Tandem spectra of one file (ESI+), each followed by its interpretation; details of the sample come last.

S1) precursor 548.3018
119.0854(59.0) (C9H11+)|133.0643(11.9) (C9H9O+)|235.1476(3.2)|263.1281(16.3) (C15H19O4+)|307.1184(6.5) (C16H19O6+)|397.2023(16.2) (C24H29O5+)|411.1814(9.0) (C24H27O6+)|531.2769(100.0) (C33H39O6+ (NH3 lost))|548.3052(24.0) (precursor)
Annotation?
Likely formula C33H38O6 ([M+NH4]+, ion C33H42NO6+). (p = 0.90). Eluted at 2.2 min.

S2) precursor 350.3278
89.0598(26.2)|133.0856(7.6)|151.0961(100.0) (C6H15O4+)|333.3000(23.9) (C19H41O4+ (NH3 lost))|350.3267(13.8) (precursor)
What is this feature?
Tentatively 2-[2-(2-tridecoxyethoxy)ethoxy]ethanol, CCCCCCCCCCCCCOCCOCCOCCO or a related isomer (C19H40O4, [M+NH4]+). Likely class: Organooxygen compounds. (p = 0.51). Eluted at 2.2 min.
Structure candidates for C19H40O4 [M+NH4]+, most likely first: 2-[2-(2-tridecoxyethoxy)ethoxy]ethanol, CCCCCCCCCCCCCOCCOCCOCCO 0.51; not listed 0.49

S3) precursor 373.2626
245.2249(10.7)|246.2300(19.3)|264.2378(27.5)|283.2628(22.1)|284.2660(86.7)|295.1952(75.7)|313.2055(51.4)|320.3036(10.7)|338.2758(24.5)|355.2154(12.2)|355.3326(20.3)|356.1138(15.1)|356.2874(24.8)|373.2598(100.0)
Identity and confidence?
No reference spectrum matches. No formula scored well. Eluted at 2.3 min.

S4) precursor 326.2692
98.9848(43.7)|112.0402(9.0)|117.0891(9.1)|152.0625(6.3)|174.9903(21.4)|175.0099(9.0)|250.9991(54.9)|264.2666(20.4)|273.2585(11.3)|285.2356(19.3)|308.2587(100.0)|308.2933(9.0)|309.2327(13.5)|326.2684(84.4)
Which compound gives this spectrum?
Ion formula probably C19H36NO3+. Eluted at 2.3 min.

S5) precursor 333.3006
89.0589(9.9)|111.1181(3.7)|145.1001(8.4)|149.0597(21.3)|151.0954(100.0) (C6H15O4+)|177.1589(4.6)|185.1132(4.7)|220.1292(10.3)|237.1543(8.0)|316.2509(61.0)
What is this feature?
Likely formula C19H40O4 ([M+H]+, ion C19H41O4+). A better scan would help confirm this. (p = 0.80). Eluted at 2.3 min.
Structure candidates for C19H40O4 [M+H]+, most likely first: 2-[2-(2-tridecoxyethoxy)ethoxy]ethanol, CCCCCCCCCCCCCOCCOCCOCCO 0.28; 2-[2-(2-tridecan-6-yloxyethoxy)ethoxy]ethanol, CCCCCCCC(CCCCC)OCCOCCOCCO 0.03; not listed 0.69

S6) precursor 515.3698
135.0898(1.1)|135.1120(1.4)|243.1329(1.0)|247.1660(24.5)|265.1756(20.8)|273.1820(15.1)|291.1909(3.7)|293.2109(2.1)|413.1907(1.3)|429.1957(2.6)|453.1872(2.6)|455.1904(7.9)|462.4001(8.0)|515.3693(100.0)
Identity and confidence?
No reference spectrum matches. Ranked ion formulas (unconfirmed): C27H51N2O7+ (63% of fragment height). By mass alone: 135.1120 C5H15N2O2+. Eluted at 2.3 min.

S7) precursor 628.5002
89.0605(4.1) (C4H9O2+)|133.0856(10.9) (C6H13O3+)|177.1115(5.9) (C8H17O4+)|221.1387(1.9) (C10H21O5+)|265.1656(1.1)|327.2016(1.4) (C14H31O8+)|371.2280(1.9) (C16H35O9+)|415.2549(35.0) (C18H39O10+)|546.3545(2.4)|611.4732(4.7) (C32H67O10+ (NH3 lost))|628.5013(100.0) (precursor)
What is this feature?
Likely formula C32H66O10 ([M+NH4]+, ion C32H70NO10+). Likely class: Organooxygen compounds. (p = 0.84). Eluted at 2.3 min.
Structure candidates for C32H66O10 [M+NH4]+, most likely first: CCCCCCCCCCCCCCOCCOCCOCCOCCOCCOCCOCCOCCOCCO 0.44; CCCCCCCCCCCCC(C)OCCOCCOCCOCCOCCOCCOCCOCCOCCO (in silico) 0.03; not listed 0.53

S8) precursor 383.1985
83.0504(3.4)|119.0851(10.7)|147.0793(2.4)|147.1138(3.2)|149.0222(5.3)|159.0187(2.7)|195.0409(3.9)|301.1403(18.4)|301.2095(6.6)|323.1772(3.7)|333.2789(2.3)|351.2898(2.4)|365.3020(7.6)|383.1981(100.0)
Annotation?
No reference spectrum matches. No formula scored well. Precursor loses C2H4O2 to 323.1772. By mass alone: 119.0851 C9H11+. Eluted at 2.4 min.

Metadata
Source: Homo sapiens
Preparation in this study: Serum lipid extraction.
Material: serum
Clinical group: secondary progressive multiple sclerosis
Method: LC-QTOF positive mode
Data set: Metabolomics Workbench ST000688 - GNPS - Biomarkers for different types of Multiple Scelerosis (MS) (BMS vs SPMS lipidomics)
